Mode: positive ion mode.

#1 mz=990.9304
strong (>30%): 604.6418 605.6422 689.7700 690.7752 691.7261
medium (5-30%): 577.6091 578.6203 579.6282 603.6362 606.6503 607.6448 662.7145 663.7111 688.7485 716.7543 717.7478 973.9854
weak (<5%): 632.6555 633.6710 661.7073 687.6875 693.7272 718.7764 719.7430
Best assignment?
Ion formula probably C63H122NO6+. The selected precursor is its M+2 isotope peak. Retention 73.7 min.

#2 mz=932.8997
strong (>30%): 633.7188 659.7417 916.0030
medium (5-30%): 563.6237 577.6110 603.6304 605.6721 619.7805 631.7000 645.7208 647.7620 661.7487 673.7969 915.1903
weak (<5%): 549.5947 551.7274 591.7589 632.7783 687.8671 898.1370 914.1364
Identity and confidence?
Ion formula probably C60H118NO5+. This scan alone may not settle the call. Retention 73.8 min.

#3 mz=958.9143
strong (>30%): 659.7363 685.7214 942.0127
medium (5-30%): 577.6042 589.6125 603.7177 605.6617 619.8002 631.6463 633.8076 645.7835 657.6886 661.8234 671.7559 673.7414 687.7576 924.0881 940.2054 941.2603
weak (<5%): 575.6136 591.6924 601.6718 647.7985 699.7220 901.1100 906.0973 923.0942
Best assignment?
Ion formula probably C62H120NO5+. This scan alone may not settle the call. Retention 73.9 min.

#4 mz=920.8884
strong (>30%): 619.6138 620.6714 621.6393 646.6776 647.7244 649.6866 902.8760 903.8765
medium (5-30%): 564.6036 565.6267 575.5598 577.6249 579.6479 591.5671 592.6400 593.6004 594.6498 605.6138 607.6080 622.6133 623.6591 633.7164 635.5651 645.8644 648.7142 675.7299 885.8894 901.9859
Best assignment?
Ion formula probably C59H116NO5+. The selected precursor is its M+2 isotope peak. Retention 73.8 min.

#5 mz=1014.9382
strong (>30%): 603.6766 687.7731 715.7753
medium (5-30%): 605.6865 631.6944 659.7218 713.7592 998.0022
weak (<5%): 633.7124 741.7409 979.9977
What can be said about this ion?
Ion formula probably C65H124NO6+. This scan alone may not settle the call. Retention 73.6 min.

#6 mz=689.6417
strong (>30%): 95.0855 [C7H11+] 109.1012 [C8H13+] 689.6456 [C45H85O4+ precursor]
medium (5-30%): 93.0698 [C7H9+] 97.1011 [C7H13+] 107.0856 [C8H11+] 111.1169 [C8H15+] 121.1014 [C9H13+] 123.1170 [C9H15+] 135.1171 [C10H15+] 137.1327 [C10H17+] 149.1328 [C11H17+] 151.1485 [C11H19+] 247.2425 [C18H31+] 265.2531 [C18H33O+]
weak (<5%): 96.0888 99.0804 111.0806 125.1326 [C9H17+] 139.1120 [C9H15O+] 153.1277 [C10H17O+] 163.1485 [C12H19+] 165.1640 [C12H21+] 266.2561 349.3470 351.3627 366.4097 377.3791 [C26H49O+]
Which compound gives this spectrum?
Ion formula probably C45H85O4+. Retention 73.7 min.

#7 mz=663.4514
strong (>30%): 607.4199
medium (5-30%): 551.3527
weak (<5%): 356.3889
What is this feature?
Ion formula C42H64O4P+; adduct and structure open. This scan alone may not settle the call. Some main peaks are unassigned, so the spectrum may be mixed. Retention 74.0 min.

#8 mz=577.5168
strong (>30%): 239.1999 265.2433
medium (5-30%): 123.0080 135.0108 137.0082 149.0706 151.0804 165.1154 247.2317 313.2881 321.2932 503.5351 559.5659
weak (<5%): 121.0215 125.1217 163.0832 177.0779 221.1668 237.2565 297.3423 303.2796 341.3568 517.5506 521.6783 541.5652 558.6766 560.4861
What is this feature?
Ion formula probably C37H69O4+. This scan alone may not settle the call. Retention 73.6 min.

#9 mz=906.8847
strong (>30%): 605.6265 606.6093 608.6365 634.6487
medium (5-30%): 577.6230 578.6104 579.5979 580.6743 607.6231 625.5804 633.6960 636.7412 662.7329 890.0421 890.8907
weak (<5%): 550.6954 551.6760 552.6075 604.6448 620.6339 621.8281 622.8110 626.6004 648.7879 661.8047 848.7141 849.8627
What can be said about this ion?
Ion formula probably C58H116NO5+. This scan alone may not settle the call. Retention 73.9 min.

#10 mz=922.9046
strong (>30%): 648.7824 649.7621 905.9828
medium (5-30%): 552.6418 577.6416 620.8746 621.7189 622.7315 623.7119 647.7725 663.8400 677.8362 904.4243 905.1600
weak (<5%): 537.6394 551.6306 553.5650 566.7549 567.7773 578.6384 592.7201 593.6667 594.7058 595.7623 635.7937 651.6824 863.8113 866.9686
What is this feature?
Ion formula probably C59H118NO5+. The selected precursor is its M+2 isotope peak. Retention 74.1 min.

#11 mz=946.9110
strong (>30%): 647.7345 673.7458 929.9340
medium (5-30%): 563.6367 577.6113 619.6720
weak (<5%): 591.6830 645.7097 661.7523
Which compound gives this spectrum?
Ion formula probably C61H120NO5+. This scan alone may not settle the call. Retention 73.9 min.

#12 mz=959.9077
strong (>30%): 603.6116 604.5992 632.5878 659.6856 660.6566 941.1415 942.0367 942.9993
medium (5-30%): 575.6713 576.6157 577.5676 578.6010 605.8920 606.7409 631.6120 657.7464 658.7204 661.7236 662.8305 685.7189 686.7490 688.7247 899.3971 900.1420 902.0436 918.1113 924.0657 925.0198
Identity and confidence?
Ion formula probably C61H119N2O5+. Another ion of the same compound would help confirm this. Retention 73.6 min.

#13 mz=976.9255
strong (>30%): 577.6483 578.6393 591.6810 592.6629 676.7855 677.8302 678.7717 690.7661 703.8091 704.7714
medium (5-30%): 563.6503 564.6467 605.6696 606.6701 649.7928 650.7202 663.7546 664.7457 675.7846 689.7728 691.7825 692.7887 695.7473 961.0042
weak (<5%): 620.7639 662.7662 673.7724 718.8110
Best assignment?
Ion formula probably C62H122NO6+. Retention 74.0 min.

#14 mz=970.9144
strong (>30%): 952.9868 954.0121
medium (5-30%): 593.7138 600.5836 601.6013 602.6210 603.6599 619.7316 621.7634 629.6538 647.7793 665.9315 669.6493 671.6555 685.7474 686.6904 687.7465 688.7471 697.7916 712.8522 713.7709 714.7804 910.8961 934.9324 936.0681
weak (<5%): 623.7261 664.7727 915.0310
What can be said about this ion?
Ion formula probably C63H120NO5+. Retention 73.8 min.

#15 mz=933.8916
strong (>30%): 605.7001 606.6033 632.6465 633.6367 634.6507 [C42H84NO2+] 660.7925 916.9698
medium (5-30%): 550.5519 577.6639 [C41H85+] 578.6628 [C40H84N+] 603.7107 604.6047 [C40H78NO2+] 631.6453 646.7137 659.6898 662.7391 899.0706 915.0948 916.0011
weak (<5%): 549.6266 552.7255 576.6200 608.8432 661.7336 [C45H93N2+] 688.8318 877.9314 898.0787 917.5979
Identity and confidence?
Ion formula probably C59H117N2O5+. This scan alone may not settle the call. Estimated probability 0.75. Retention 73.6 min.

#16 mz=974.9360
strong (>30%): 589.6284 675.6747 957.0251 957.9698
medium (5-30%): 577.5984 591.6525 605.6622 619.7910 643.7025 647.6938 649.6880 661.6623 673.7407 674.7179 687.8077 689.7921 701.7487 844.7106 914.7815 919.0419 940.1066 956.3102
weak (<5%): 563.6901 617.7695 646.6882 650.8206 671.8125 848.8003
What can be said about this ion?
Ion formula probably C63H122NO5+. The selected precursor is its M+2 isotope peak. Retention 74.0 min.

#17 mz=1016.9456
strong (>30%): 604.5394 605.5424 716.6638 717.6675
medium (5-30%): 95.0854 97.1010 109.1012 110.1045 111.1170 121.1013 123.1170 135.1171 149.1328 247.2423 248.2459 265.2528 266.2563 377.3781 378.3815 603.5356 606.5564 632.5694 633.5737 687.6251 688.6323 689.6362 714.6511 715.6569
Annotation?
Ion formula probably C65H124NO6+. The selected precursor is its M+2 isotope peak. Retention 73.7 min.

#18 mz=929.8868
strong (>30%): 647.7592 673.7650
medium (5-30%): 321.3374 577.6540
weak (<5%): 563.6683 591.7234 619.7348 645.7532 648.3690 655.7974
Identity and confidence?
Ion formula probably C61H117O5+. This scan alone may not settle the call. Retention 74.0 min.

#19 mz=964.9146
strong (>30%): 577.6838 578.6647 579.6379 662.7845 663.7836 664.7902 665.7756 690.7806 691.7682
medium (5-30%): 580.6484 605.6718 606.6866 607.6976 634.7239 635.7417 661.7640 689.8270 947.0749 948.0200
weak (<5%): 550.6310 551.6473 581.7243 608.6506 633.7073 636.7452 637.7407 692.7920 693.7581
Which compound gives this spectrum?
Ion formula probably C61H120NO6+. The selected precursor is its M+2 isotope peak. Retention 73.7 min.

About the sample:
Sample origin: Homo sapiens
Mass spectrometer: LTQ Orbitrap Velos
Preparation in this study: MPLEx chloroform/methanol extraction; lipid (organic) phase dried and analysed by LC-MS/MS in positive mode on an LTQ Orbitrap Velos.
This injection: method: lipidomics, positive mode; time: 0 hours; treatment: MERS-CoV delta16 mutant infection; material: Calu-3 2B4 cells
Study: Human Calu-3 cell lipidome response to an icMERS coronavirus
